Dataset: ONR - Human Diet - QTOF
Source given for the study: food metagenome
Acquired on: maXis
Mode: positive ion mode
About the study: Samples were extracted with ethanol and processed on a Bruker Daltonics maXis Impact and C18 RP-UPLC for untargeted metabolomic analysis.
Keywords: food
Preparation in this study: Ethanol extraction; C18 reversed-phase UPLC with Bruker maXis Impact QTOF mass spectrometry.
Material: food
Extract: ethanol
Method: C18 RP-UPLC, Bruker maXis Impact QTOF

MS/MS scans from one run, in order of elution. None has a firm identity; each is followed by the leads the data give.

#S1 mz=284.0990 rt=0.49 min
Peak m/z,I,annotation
135.0335,11,
152.0565,100,C5H6N5O+ (loss of C5H8O4)
153.0561,15,
190.9636,5,
ID: [M+H]+ of C10H13N5O5; a weak lead is Guanosine, Nc1nc2c(ncn2C2OC(CO)C(O)C2O)c(=O)[nH]1 or something close to it. Class: Purine nucleosides.
Chance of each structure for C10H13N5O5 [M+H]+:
- Guanosine, Nc1nc2c(ncn2C2OC(CO)C(O)C2O)c(=O)[nH]1: 13%
- Crotonoside, Nc1nc(O)nc2c1ncn2C1OC(CO)C(O)C1O: 5%
- none of these: 82%

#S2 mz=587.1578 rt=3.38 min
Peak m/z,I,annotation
149.0208,6,C6H6NaO3+
185.0384,4,
317.0864,7,C13H17O9+
329.0879,12,C14H17O9+
399.1273,9,C16H24NaO10+ (loss of C7H8O6)
401.1093,5,C17H21O11+ (loss of C6H11NaO5)
411.2024,5,
425.1377,4,
461.1263,44,C17H26NaO13+ (loss of C6H6O3)
462.1313,11,
469.1425,4,
485.1310,4,C21H25O13+ (loss of C2H7NaO3)
525.1589,6,C22H30NaO13+ (loss of CH2O3)
526.1732,3,
527.1451,3,
558.0185,8,
587.1585,100,C23H32NaO16+ (precursor)
ID: [M+Na]+ of C23H32O16; a weak lead is Cc1occc(=O)c1OC1OC(COC(=O)CC(C)(O)CC(=O)O)C(O)C(O)C1OC1OCC(O)(CO)C1O or something close to it.
Chance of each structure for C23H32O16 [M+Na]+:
- Cc1occc(=O)c1OC1OC(COC(=O)CC(C)(O)CC(=O)O)C(O)C(O)C1OC1OCC(O)(CO)C1O: 65%
- none of these: 35%

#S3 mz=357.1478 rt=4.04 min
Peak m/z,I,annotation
84.0450,10,C4H6NO+
126.0545,100,C6H8NO2+
127.0595,10,
135.0815,12,C9H11O+
139.0244,5,
144.0659,30,C6H10NO3+
145.0989,3,
149.0595,4,
151.0592,6,
155.0153,7,
163.0752,77,C10H11O2+ (loss of C6H14N2O3S)
164.0828,43,C10H12O2+•
165.0887,6,
167.0168,5,C8H7O2S+ (loss of C8H18N2O3)
179.0475,4,
197.0627,50,C10H13O2S+ (loss of C6H12N2O3)
198.0677,6,
223.0786,13,C12H15O2S+ (loss of C4H10N2O3)
ID: Tentative composition C16H25N2O5S+.

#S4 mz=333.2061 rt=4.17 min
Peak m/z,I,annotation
109.1009,16,C8H13+
137.0963,37,C9H13O+ (loss of C11H16O3)
145.1010,17,C11H13+ (loss of C9H16O4)
147.1162,17,C11H15+ (loss of C9H14O4)
155.0860,22,C12H11+ (loss of C8H18O4)
157.1010,17,C12H13+ (loss of C8H16O4)
159.1161,24,
169.1023,16,C13H13+ (loss of C7H16O4)
171.1181,19,C13H15+ (loss of C7H14O4)
185.1324,17,C14H17+ (loss of C6H12O4)
195.1191,16,
209.1331,19,
211.1487,29,C16H19+ (loss of C4H10O4)
241.1955,59,C18H25+ (loss of C2H4O4)
251.1782,44,
259.2055,39,C18H27O+ (loss of C2H2O3)
269.1891,100,
287.1988,54,
ID: The ion is C20H29O4+.

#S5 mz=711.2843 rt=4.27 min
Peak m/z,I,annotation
203.0545,8,C8H11O6+
355.1889,5,C20H28NaO4+
379.0826,9,C21H15O7+
535.2508,100,C26H40NaO10+ (loss of C6H8O6)
536.2560,23,
537.2634,10,
711.2846,38,C32H48NaO16+ (precursor)
ID: Likely formula C32H48O16 ([M+Na]+, ion C32H48NaO16+).

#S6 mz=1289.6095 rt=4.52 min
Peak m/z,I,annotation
145.0549,3,
163.0601,5,C6H11O5+
311.0833,4,
333.0626,16,
355.0486,9,C9H16NaO13+
423.3632,4,C30H47O+
507.1317,6,C18H28NaO15+
805.4900,5,
1289.6117,100,C60H98NaO28+ (precursor)
ID: The ion is C60H98NaO28+. Another ion of the same compound would help confirm this.

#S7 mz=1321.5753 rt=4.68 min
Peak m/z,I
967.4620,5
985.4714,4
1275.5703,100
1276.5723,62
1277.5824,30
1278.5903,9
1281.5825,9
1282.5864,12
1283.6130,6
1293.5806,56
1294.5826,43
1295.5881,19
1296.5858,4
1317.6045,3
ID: Precursor loses CO to 1293.5806, CH2O2 to 1275.5703.

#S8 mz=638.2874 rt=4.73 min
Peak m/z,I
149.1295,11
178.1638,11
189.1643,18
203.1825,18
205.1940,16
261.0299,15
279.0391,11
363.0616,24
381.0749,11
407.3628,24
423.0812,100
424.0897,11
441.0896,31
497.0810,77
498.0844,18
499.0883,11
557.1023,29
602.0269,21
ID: Not annotated.

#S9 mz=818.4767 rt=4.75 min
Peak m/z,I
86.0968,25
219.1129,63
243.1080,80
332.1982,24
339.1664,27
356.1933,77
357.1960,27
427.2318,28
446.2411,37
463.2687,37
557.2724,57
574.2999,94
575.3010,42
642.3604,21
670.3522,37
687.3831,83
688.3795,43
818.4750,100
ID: Fragments with one fitting formula: 86.0968 C5H12N+.

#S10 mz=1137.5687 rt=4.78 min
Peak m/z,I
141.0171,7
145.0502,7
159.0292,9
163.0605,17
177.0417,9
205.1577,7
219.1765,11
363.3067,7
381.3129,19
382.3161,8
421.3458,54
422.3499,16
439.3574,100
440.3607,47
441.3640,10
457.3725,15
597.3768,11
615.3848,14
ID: Fragments with one fitting formula: 163.0605 C6H11O5+, 159.0292 C6H7O5+.

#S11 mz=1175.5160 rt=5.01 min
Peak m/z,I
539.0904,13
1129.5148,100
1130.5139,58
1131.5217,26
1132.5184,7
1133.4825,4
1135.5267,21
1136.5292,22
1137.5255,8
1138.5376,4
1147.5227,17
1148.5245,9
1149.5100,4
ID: Precursor loses CO to 1147.5227, CH2O2 to 1129.5148.

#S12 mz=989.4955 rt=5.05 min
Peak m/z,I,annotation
141.0176,32,C6H5O4+
145.0502,18,C6H9O4+
149.1327,9,C11H17+
163.0596,43,C6H11O5+
189.1629,11,
203.1796,12,C15H23+
233.1551,10,
321.0792,10,
407.3311,12,C29H43O+
413.3051,19,C27H41O3+
425.3394,9,
435.3262,19,C30H43O2+
441.3376,14,C29H45O3+
453.3349,92,
454.3417,42,
471.3463,100,C30H47O4+
472.3461,33,
629.3721,11,C36H53O9+
ID: [M+H]+ of C48H76O21; a weak lead is CC1(C)CCC2(C(=O)OC3OC(CO)C(O)C(O)C3O)CCC3(C)C(=CCC4C5(C)CC(O)C(OC6OC(C(=O)O)C(O)C(O)C6OC6OC(CO)C(O)C(O)C6O)C(C)(CO)C5CCC43C)C2C1 or something close to it.

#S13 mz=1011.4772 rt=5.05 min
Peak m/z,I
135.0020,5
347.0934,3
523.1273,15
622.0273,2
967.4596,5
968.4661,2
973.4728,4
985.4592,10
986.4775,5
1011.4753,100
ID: Likely formula C48H76O21 ([M+Na]+, ion C48H76NaO21+).

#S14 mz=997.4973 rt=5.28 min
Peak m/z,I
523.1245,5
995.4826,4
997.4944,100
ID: The ion is C48H78NaO20+. Another ion of the same compound would help confirm this.

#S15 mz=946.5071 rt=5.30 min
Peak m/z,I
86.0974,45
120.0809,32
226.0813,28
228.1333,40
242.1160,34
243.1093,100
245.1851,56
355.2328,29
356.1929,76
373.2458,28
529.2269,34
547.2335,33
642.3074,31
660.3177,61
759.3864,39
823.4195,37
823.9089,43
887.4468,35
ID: Fragments with one fitting formula: 120.0809 C8H10N+.

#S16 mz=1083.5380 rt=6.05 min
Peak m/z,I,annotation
127.0394,9,C6H7O3+
141.0180,6,C6H5O4+
145.0494,33,C6H9O4+
163.0600,16,C6H11O5+
201.1645,5,C15H21+
203.1800,6,C15H23+
217.1951,7,C16H25+
321.0807,4,C10H18NaO10+
365.3204,4,C27H41+
405.3517,23,C30H45+
406.3525,6,
423.3625,100,C30H47O+
424.3657,30,
441.3730,5,C30H49O2+
567.4046,18,
568.4081,7,
581.3839,7,
599.3946,10,
ID: Tentative composition C52H84NaO22+. Another ion of the same compound would help confirm this.

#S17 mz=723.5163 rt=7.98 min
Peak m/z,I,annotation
95.0859,6,C7H11+
184.0742,5,
239.2374,22,C16H31O+
313.2748,11,C19H37O3+
543.3685,9,C26H56O9P+ (loss of C12H20O)
551.5039,100,C35H67O4+ (loss of C3H9O6P)
552.5097,31,
553.5106,10,
667.3636,6,
721.4712,12,
ID: Tentative composition C38H76O10P+.

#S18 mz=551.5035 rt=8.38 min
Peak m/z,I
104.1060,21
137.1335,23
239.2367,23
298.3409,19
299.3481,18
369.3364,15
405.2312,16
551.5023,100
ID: The ion is C35H67O4+.

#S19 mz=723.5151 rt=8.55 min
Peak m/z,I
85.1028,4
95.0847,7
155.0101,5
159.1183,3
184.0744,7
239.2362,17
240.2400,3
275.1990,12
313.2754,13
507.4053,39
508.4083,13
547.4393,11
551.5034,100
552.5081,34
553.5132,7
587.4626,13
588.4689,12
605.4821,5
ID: Tentative composition C38H76O10P+. Another ion of the same compound would help confirm this.

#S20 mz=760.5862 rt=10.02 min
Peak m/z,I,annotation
120.9660,14,
164.0083,37,
184.0732,100,C5H15NO4P+
185.0773,7,
575.5035,5,C37H67O4+ (loss of C5H16NO4P)
579.4392,3,
597.4891,13,C39H65O4+ (loss of C3H18NO4P)
598.4943,6,
619.4695,31,C34H68O7P+ (loss of C8H15NO)
620.4755,13,
621.4811,3,
717.4464,17,
718.4504,7,
760.5872,5,C42H83NO8P+ (precursor)
ID: Probably PC 34:1, C42H82NO8P, as [M+H]+.

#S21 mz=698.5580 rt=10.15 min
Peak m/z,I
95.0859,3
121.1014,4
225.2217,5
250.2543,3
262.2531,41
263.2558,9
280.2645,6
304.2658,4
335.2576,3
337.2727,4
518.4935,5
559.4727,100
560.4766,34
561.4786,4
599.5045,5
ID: The ion is C40H76NO8+. Much of the strong signal is not assigned to this ion.

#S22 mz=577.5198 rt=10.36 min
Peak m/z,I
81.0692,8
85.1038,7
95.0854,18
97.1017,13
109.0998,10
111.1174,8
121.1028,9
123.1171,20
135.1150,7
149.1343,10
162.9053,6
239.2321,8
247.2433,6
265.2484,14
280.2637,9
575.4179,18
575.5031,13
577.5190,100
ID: Tentative composition C37H69O4+. This spectrum alone may not be enough to confirm it.

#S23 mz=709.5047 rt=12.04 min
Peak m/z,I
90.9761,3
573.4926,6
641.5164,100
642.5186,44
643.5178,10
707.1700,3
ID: Candidate ion formulas, none certain: C36H75N2O7P2+ 0.12.
